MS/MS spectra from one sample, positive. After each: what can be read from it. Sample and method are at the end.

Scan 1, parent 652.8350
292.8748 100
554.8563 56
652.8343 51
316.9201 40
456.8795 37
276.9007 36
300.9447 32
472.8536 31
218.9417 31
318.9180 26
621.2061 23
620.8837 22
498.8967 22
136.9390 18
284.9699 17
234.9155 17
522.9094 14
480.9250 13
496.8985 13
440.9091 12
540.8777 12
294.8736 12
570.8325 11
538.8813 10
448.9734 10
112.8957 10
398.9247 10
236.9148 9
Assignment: Reads as inorganic or metal-containing ion. Confidence 0.80. Elutes at 0.4 min.

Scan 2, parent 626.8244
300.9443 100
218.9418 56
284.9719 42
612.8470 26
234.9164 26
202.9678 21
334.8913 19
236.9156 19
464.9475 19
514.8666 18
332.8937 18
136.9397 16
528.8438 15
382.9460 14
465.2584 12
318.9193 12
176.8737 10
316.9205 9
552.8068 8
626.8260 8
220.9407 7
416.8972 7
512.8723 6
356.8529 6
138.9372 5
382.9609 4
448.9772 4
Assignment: Reads as inorganic or metal-containing ion. This scan alone may not settle the call. Confidence 0.74. Elutes at 0.5 min.

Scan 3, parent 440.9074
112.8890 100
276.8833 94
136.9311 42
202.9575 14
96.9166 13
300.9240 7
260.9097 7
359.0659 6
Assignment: Reads as inorganic or metal-containing ion. Confidence 0.80. Elutes at 0.4 min.

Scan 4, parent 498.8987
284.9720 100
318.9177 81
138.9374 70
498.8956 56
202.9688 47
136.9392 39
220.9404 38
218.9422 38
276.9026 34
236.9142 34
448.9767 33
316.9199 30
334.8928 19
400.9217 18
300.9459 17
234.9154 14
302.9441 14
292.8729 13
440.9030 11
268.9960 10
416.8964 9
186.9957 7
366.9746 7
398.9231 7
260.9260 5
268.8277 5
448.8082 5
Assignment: Reads as inorganic or metal-containing ion. Confidence 0.80. Elutes at 0.4 min.

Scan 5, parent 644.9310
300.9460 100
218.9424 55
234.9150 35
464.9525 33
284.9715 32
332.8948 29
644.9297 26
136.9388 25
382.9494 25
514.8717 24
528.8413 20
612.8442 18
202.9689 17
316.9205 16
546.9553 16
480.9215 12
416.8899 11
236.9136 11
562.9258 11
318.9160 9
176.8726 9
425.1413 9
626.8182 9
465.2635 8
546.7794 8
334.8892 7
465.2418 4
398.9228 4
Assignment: Reads as inorganic or metal-containing ion. Confidence 0.80. Elutes at 0.5 min.

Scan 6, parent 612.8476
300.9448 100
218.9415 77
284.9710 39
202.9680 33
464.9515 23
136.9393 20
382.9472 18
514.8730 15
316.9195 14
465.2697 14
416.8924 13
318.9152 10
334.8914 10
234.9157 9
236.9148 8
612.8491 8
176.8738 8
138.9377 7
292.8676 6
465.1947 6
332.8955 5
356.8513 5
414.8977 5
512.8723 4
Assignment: Reads as inorganic or metal-containing ion. Confidence 0.80. Elutes at 0.5 min.

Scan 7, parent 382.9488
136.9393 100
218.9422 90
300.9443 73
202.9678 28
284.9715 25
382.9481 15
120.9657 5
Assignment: Reads as inorganic or metal-containing ion. Confidence 0.80. Elutes at 0.4 min.

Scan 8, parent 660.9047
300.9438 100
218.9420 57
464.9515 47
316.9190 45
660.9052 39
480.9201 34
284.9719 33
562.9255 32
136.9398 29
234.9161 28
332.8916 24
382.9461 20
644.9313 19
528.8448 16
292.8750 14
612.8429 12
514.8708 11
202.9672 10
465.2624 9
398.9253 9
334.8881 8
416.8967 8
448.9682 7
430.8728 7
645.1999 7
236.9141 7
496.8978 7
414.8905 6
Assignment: Reads as inorganic or metal-containing ion. Confidence 0.80. Elutes at 0.5 min.

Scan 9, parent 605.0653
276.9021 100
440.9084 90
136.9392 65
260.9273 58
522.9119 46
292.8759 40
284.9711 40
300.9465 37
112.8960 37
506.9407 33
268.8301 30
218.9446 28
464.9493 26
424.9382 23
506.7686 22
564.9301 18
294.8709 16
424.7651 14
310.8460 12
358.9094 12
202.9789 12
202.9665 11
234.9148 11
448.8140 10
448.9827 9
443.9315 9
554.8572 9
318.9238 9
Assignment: Reads as inorganic or metal-containing ion. Confidence 0.80. Elutes at 0.4 min.

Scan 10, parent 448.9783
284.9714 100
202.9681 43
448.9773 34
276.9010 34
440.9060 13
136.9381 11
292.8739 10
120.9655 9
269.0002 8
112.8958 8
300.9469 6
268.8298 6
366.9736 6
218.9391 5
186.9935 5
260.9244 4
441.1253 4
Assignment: Reads as inorganic or metal-containing ion. Confidence 0.80. Elutes at 0.4 min.

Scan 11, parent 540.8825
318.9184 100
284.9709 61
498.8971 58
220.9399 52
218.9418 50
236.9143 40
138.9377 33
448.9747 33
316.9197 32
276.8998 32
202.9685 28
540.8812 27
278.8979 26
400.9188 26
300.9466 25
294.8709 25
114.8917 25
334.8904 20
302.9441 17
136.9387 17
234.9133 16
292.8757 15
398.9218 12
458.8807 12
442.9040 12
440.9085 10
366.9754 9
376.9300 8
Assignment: Reads as inorganic or metal-containing ion. Confidence 0.80. Elutes at 0.4 min.

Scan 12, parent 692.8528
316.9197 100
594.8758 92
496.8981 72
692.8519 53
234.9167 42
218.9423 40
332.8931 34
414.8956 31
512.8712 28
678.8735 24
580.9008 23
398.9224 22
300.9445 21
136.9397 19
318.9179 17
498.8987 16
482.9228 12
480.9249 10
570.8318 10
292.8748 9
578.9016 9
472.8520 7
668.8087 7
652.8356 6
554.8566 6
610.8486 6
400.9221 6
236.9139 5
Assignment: Reads as inorganic or metal-containing ion. Confidence 0.80. Elutes at 0.4 min.

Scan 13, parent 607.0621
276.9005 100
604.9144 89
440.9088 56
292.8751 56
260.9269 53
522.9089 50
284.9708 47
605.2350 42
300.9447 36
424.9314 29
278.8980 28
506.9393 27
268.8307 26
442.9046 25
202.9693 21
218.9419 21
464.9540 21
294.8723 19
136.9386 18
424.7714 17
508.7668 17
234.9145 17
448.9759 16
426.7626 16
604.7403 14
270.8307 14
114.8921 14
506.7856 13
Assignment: Reads as inorganic or metal-containing ion. Confidence 0.80. Elutes at 0.4 min.

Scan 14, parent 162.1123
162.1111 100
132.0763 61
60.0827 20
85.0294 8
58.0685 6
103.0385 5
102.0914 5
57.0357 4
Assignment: Composition C7H16NO3+; not identified further. This scan alone may not settle the call. Elutes at 0.3 min.

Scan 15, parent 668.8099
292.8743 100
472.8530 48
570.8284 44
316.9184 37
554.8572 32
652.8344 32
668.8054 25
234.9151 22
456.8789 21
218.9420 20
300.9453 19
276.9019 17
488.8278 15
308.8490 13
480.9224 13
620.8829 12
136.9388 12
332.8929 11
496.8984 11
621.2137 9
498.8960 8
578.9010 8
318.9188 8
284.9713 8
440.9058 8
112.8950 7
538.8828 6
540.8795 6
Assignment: Reads as inorganic or metal-containing ion. Confidence 0.80. Elutes at 0.4 min.

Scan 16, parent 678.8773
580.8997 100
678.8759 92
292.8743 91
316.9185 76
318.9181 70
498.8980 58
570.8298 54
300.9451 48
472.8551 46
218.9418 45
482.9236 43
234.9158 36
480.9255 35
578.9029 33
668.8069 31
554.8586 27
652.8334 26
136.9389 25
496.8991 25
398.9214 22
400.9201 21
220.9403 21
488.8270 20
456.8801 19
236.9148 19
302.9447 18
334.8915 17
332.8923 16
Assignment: Reads as inorganic or metal-containing ion. Confidence 0.80. Elutes at 0.4 min.

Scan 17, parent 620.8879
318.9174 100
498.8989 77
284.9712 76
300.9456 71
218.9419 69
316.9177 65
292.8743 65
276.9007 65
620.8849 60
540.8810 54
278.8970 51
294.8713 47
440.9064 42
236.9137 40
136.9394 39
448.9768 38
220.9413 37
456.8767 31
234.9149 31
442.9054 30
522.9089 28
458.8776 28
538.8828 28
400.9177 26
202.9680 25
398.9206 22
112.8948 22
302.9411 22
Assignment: Reads as salt cluster ion (C10H18O14ClPNa5K2+). Confidence 0.66. Elutes at 0.4 min.

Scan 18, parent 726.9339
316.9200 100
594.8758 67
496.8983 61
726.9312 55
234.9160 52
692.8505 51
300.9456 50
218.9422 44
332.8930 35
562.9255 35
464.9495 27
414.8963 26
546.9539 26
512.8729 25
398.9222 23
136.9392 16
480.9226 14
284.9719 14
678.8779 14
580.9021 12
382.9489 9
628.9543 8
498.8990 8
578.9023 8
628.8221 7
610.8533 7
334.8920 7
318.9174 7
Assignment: Reads as salt cluster ion (C14H24O18PNa6K2+). Confidence 0.54. Elutes at 0.4 min.

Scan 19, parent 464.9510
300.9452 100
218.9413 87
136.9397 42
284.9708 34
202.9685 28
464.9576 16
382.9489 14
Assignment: Reads as inorganic or metal-containing ion. Confidence 0.80. Elutes at 0.4 min.

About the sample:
Organism or sample type: Homo sapiens
Sample: material: plasma
Dataset: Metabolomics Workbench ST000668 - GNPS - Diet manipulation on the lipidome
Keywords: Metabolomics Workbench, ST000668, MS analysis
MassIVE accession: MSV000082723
